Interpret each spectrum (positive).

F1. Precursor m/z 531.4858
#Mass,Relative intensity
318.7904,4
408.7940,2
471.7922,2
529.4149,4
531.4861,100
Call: The ion is C32H64N2NaO2+. Another ion of the same compound would help confirm this. Eluted at 10.7 min.

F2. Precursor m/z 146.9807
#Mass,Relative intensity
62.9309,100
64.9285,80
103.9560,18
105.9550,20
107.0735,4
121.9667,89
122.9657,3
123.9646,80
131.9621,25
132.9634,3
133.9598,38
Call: Likely inorganic or metal-containing ion. Eluted at 12.1 min.

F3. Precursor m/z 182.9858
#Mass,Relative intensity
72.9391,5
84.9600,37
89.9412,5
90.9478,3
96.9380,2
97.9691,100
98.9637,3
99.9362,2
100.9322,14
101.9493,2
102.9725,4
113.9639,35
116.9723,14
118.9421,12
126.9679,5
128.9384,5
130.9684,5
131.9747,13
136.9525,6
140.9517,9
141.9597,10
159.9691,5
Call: Likely inorganic or metal-containing ion. Eluted at 12.5 min.

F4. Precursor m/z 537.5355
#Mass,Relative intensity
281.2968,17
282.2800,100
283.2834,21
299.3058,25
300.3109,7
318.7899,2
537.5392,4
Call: [M+H]+ of C34H68N2O2; a weak lead is N-[2-(hexadecanoylamino)ethyl]hexadecanamide, CCCCCCCCCCCCCCCC(=O)NCCNC(=O)CCCCCCCCCCCCCCC or something close to it. This scan alone may not settle the call. Eluted at 11.5 min.
Peaks: 281.2968: C18H37N2+; 282.2800: C18H36NO+; 299.3058: C18H39N2O+; 537.5392: C34H69N2O2+ (precursor)
Ranked candidates for C34H68N2O2 [M+H]+: N-[2-(hexadecanoylamino)ethyl]hexadecanamide, CCCCCCCCCCCCCCCC(=O)NCCNC(=O)CCCCCCCCCCCCCCC 56%; something else 44%

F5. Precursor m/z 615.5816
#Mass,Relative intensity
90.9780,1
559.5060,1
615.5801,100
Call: Likely inorganic or metal-containing ion. This scan alone may not settle the call. Eluted at 12.1 min.

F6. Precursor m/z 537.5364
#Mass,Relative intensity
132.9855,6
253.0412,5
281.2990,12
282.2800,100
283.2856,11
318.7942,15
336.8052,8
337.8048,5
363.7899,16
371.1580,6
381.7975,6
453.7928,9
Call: [M+H]+ of C34H68N2O2; a weak lead is N-[2-(hexadecanoylamino)ethyl]hexadecanamide, CCCCCCCCCCCCCCCC(=O)NCCNC(=O)CCCCCCCCCCCCCCC or something close to it. Eluted at 11.2 min.
Peaks: 282.2800: C18H36NO+
Ranked candidates for C34H68N2O2 [M+H]+: N-[2-(hexadecanoylamino)ethyl]hexadecanamide, CCCCCCCCCCCCCCCC(=O)NCCNC(=O)CCCCCCCCCCCCCCC 62%; something else 38%

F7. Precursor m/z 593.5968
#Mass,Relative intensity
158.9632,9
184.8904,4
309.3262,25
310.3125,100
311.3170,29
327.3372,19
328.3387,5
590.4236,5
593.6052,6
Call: Likely CCCCCCCCCCCCCCCCCC(=O)NCCNC(=O)CCCCCCCCCCCCCCCCC or a close isomer (C38H76N2O2, [M+H]+). Eluted at 12.0 min.
Peaks: 309.3262: C20H41N2+; 310.3125: C20H40NO+; 327.3372: C20H43N2O+; 593.6052: C38H77N2O2+ (precursor)
Ranked candidates for C38H76N2O2 [M+H]+: CCCCCCCCCCCCCCCCCC(=O)NCCNC(=O)CCCCCCCCCCCCCCCCC 75%; something else 25%

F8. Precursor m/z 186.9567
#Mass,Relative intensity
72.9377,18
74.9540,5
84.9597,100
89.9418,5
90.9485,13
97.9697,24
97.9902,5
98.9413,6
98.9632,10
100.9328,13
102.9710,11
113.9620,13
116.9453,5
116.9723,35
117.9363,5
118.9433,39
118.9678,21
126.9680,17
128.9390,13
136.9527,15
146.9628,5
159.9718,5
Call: Likely inorganic or metal-containing ion. Eluted at 12.4 min.

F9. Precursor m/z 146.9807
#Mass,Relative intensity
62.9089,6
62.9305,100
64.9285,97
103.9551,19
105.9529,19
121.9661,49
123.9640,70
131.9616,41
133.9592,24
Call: Likely inorganic or metal-containing ion. Eluted at 11.6 min.

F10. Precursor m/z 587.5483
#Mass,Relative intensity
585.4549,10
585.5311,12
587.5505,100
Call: Likely inorganic or metal-containing ion. This scan alone may not settle the call. Eluted at 11.6 min.

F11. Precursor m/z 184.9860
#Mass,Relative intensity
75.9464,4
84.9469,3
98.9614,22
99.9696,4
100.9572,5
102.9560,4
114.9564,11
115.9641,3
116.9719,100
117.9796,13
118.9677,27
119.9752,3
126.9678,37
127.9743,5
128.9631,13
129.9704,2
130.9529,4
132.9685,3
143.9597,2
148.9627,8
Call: Likely inorganic or metal-containing ion. Eluted at 12.2 min.

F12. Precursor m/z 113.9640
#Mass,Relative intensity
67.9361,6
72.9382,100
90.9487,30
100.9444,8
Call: Probably not a sample metabolite as such: iron adduct ion, FeC2H4NO+. Eluted at 12.4 min.

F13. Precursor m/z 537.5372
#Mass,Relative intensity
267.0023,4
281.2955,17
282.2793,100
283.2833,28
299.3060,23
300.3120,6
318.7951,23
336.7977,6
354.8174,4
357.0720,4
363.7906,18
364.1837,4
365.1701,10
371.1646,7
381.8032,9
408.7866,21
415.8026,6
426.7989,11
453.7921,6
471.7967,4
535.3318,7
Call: [M+H]+ of C34H68N2O2; a weak lead is N-[2-(hexadecanoylamino)ethyl]hexadecanamide, CCCCCCCCCCCCCCCC(=O)NCCNC(=O)CCCCCCCCCCCCCCC or something close to it. Eluted at 10.7 min.
Peaks: 281.2955: C18H37N2+; 282.2793: C18H36NO+; 299.3060: C18H39N2O+
Ranked candidates for C34H68N2O2 [M+H]+: N-[2-(hexadecanoylamino)ethyl]hexadecanamide, CCCCCCCCCCCCCCCC(=O)NCCNC(=O)CCCCCCCCCCCCCCC 65%; something else 35%

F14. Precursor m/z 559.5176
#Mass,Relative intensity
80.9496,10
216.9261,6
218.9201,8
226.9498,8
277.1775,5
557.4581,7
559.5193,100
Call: Likely inorganic or metal-containing ion. Eluted at 12.1 min.

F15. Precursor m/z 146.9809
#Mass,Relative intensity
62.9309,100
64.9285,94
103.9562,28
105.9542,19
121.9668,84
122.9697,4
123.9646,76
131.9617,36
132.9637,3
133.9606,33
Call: Likely inorganic or metal-containing ion. Eluted at 12.1 min.

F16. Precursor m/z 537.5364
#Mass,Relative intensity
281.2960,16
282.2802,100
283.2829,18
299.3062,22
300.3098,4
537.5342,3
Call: [M+H]+ of C34H68N2O2; a weak lead is N-[2-(hexadecanoylamino)ethyl]hexadecanamide, CCCCCCCCCCCCCCCC(=O)NCCNC(=O)CCCCCCCCCCCCCCC or something close to it. Eluted at 11.5 min.
Peaks: 281.2960: C18H37N2+; 282.2802: C18H36NO+; 299.3062: C18H39N2O+; 537.5342: C34H69N2O2+ (precursor)
Ranked candidates for C34H68N2O2 [M+H]+: N-[2-(hexadecanoylamino)ethyl]hexadecanamide, CCCCCCCCCCCCCCCC(=O)NCCNC(=O)CCCCCCCCCCCCCCC 68%; something else 32%

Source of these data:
Organism: Acinonyx jubatus
Mass spectrometer: maXis
Study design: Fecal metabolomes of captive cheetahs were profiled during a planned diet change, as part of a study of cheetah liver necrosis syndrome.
This injection: material: feces; method: C18 UHPLC, maXis Q-TOF, positive mode; treatment: diet transition phase 1; extract: 50% methanol
Data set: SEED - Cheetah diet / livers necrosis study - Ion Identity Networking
